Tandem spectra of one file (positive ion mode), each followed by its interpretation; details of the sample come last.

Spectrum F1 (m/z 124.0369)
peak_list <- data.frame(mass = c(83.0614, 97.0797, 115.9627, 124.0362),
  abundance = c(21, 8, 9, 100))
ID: Best ion formula, uncertain: C4H7NNaO2+. A better scan would help confirm this. Retention 475 s.

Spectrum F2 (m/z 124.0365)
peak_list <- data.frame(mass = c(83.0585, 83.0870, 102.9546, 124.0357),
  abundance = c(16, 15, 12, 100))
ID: Best ion formula, uncertain: C4H7NNaO2+. A better scan would help confirm this. Retention 469 s.

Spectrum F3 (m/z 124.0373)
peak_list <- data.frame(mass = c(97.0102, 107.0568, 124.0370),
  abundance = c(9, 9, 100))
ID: Best ion formula, uncertain: C4H7NNaO2+. A better scan would help confirm this. Retention 454 s.

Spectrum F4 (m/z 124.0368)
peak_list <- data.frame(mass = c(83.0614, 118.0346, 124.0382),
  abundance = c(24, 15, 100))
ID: Best ion formula, uncertain: C4H7NNaO2+. A better scan would help confirm this. Retention 464 s.

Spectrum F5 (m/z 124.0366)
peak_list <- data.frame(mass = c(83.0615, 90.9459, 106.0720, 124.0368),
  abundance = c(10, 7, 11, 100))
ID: Best ion formula, uncertain: C4H7NNaO2+. A better scan would help confirm this. Retention 462 s.

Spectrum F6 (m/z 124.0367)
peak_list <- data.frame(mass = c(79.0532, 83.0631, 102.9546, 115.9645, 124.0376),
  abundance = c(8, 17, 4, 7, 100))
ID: Best ion formula, uncertain: C4H7NNaO2+. A better scan would help confirm this. Retention 462 s.

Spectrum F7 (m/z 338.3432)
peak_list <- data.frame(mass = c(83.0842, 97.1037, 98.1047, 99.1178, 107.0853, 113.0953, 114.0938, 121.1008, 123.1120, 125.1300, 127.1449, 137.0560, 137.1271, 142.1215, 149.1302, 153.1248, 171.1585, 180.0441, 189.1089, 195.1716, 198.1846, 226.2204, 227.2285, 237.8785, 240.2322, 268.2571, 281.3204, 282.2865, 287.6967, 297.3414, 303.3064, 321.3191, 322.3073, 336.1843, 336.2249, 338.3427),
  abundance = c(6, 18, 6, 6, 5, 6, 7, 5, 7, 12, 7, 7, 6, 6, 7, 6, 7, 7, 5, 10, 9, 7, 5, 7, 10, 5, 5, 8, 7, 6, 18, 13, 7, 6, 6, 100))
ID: Best ion formula, uncertain: C22H44NO+. Retention 469 s.

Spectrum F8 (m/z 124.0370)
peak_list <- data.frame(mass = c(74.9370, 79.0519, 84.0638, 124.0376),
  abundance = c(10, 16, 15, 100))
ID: Best ion formula, uncertain: C4H7NNaO2+. A better scan would help confirm this. Retention 474 s.

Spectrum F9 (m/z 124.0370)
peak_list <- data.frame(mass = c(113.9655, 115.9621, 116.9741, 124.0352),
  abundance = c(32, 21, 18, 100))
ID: Best ion formula, uncertain: C4H7NNaO2+. A better scan would help confirm this. Retention 448 s.

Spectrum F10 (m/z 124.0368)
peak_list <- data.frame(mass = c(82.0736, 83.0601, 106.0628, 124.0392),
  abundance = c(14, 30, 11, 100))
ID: Best ion formula, uncertain: C4H7NNaO2+. A better scan would help confirm this. Retention 474 s.

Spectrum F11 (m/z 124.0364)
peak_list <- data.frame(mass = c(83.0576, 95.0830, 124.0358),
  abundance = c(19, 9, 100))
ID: Best ion formula, uncertain: C4H7NNaO2+. A better scan would help confirm this. Retention 459 s.

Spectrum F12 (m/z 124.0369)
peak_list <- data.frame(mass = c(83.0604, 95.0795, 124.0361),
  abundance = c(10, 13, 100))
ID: Best ion formula, uncertain: C4H7NNaO2+. A better scan would help confirm this. Retention 466 s.

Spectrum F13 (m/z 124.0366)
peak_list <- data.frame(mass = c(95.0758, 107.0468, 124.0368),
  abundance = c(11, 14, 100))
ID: Best ion formula, uncertain: C4H7NNaO2+. A better scan would help confirm this. Retention 472 s.

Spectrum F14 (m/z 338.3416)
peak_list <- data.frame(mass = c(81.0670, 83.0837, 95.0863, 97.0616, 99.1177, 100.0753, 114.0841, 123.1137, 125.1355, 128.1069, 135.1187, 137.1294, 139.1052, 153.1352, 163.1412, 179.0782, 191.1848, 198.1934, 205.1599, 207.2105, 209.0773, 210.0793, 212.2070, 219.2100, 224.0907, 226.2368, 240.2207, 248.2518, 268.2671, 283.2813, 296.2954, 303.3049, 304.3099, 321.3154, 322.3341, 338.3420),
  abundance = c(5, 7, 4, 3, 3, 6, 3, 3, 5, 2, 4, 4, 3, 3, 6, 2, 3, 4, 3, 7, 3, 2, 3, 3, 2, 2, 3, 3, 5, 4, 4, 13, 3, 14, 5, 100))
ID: Ion formula C22H44NO+; adduct and structure open. Retention 469 s.

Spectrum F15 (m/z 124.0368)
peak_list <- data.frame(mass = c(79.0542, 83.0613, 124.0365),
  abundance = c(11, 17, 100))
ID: Best ion formula, uncertain: C4H7NNaO2+. A better scan would help confirm this. Retention 460 s.

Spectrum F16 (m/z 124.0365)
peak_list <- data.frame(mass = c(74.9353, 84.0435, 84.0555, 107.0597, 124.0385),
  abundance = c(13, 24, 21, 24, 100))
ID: Best ion formula, uncertain: C4H7NNaO2+. Retention 471 s.
